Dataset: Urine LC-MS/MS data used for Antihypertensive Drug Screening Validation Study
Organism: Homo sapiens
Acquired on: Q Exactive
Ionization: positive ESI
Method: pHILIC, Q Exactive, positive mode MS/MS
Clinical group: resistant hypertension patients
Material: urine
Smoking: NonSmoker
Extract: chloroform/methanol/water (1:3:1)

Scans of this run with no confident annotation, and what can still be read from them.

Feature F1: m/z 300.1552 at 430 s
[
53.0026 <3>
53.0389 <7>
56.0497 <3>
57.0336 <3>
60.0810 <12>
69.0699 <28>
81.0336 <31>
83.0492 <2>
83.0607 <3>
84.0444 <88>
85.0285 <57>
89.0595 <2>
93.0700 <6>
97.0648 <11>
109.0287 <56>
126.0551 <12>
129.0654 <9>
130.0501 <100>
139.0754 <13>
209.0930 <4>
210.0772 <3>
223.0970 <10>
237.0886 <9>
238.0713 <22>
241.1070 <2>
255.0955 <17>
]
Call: By mass alone: 130.0501 C5H8NO3+, 129.0654 C5H9N2O2+, 126.0551 C6H8NO2+, 109.0287 C6H5O2+, 97.0648 C6H9O+, 93.0700 C7H9+, 85.0285 C4H5O2+, 84.0444 C4H6NO+, 81.0336 C5H5O+, 69.0699 C5H9+, 60.0810 C3H10N+, 53.0389 C4H5+. No formula scored well. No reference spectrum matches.

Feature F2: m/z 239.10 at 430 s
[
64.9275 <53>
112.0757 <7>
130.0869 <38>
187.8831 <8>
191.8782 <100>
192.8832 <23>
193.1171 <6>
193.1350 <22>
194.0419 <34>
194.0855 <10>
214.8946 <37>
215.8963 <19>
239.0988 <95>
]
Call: By mass alone: 130.0869 C6H12NO2+, 112.0757 C6H10NO+. No formula scored well. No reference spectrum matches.

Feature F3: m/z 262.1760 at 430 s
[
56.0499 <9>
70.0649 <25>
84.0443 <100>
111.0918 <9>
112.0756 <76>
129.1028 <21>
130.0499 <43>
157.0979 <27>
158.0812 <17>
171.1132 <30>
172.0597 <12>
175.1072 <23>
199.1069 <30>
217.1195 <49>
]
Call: By mass alone: 171.1132 C8H15N2O2+, 158.0812 C7H12NO3+, 130.0499 C5H8NO3+, 129.1028 C6H13N2O+, 112.0756 C6H10NO+, 111.0918 C6H11N2+, 84.0443 C4H6NO+, 70.0649 C4H8N+, 56.0499 C3H6N+. No formula scored well. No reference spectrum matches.

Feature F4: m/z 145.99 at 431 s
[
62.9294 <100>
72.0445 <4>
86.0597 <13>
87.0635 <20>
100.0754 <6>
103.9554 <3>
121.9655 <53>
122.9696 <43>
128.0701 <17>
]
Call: Likely inorganic or metal-containing ion.

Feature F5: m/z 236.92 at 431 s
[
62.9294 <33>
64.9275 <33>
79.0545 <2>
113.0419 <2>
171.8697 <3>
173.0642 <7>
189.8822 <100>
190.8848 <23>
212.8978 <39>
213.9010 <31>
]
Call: Likely inorganic or metal-containing ion.

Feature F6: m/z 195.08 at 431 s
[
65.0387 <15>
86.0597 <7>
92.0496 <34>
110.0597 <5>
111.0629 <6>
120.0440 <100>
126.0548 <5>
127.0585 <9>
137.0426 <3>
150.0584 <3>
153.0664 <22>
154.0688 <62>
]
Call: By mass alone: 86.0597 C4H8NO+, 65.0387 C5H5+. No formula scored well. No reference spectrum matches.

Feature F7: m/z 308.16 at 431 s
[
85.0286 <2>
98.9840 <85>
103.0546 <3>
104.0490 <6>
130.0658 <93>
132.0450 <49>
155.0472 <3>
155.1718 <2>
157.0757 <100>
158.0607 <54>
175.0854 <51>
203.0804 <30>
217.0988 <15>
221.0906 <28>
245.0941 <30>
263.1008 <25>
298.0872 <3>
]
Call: By mass alone: 157.0757 C10H9N2+, 130.0658 C9H8N+, 104.0490 C7H6N+. No formula scored well. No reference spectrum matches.

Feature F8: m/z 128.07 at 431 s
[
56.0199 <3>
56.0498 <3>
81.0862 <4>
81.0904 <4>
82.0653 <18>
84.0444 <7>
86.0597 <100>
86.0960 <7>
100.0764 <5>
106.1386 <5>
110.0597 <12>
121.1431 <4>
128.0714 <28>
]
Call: By mass alone: 110.0597 C6H8NO+, 86.0597 C4H8NO+, 84.0444 C4H6NO+, 82.0653 C5H8N+. No formula scored well. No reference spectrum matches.

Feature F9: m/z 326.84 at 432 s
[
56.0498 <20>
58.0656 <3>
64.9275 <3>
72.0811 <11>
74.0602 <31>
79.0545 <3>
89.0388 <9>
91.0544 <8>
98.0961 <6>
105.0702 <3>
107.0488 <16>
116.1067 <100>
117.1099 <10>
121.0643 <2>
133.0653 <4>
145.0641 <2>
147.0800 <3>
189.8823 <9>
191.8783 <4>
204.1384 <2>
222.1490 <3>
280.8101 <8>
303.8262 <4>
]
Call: Likely inorganic or metal-containing ion. A better scan would help confirm this.

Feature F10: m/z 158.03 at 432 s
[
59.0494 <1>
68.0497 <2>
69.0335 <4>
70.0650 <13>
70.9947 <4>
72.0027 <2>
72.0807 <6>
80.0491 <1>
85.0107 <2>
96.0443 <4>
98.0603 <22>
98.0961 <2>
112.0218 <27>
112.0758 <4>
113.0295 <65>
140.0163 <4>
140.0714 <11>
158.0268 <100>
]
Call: No formula scored well. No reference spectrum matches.

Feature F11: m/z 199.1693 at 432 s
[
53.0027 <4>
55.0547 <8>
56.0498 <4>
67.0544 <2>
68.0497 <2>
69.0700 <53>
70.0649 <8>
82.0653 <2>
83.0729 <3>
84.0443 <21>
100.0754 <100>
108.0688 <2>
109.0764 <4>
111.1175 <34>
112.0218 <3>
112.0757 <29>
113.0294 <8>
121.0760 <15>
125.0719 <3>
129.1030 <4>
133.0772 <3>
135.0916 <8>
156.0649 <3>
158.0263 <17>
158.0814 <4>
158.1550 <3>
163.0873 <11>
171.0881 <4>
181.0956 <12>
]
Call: By mass alone: 111.1175 C8H15+, 69.0700 C5H9+, 55.0547 C4H7+. No formula scored well. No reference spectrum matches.

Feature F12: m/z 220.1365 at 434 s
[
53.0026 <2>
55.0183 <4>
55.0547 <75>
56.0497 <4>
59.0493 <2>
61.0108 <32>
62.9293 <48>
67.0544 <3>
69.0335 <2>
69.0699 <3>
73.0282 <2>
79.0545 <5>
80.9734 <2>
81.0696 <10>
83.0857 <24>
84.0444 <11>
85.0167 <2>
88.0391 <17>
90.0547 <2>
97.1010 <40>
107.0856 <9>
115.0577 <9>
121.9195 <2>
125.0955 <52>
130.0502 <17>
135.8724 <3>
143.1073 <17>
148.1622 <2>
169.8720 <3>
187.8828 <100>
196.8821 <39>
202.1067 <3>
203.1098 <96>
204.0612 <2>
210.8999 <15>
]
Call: By mass alone: 143.1073 C8H15O2+, 97.1010 C7H13+, 88.0391 C3H6NO2+, 83.0857 C6H11+, 55.0547 C4H7+. No formula scored well. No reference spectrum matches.

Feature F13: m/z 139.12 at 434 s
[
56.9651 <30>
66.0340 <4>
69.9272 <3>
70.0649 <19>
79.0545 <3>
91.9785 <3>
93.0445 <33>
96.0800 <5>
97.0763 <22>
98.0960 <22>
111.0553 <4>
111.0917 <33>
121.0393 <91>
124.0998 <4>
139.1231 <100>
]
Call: No formula scored well. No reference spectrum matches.

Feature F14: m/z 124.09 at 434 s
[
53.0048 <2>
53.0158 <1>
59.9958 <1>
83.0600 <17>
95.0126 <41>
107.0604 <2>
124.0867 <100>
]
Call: No formula scored well. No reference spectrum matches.

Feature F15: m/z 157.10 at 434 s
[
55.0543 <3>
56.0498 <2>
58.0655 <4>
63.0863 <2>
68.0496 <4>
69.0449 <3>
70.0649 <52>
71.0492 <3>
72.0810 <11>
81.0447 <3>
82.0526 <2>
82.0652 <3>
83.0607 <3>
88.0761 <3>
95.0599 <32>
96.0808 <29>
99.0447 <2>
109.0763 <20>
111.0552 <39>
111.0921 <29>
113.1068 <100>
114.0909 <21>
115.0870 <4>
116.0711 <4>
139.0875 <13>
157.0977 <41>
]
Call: No formula scored well. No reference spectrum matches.

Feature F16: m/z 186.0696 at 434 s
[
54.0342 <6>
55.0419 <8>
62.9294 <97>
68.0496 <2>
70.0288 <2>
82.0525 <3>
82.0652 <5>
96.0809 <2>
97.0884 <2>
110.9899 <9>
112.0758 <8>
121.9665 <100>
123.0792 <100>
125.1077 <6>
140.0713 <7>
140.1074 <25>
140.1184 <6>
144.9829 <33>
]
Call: By mass alone: 112.0758 C6H10NO+, 82.0652 C5H8N+, 54.0342 C3H4N+. No formula scored well. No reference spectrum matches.
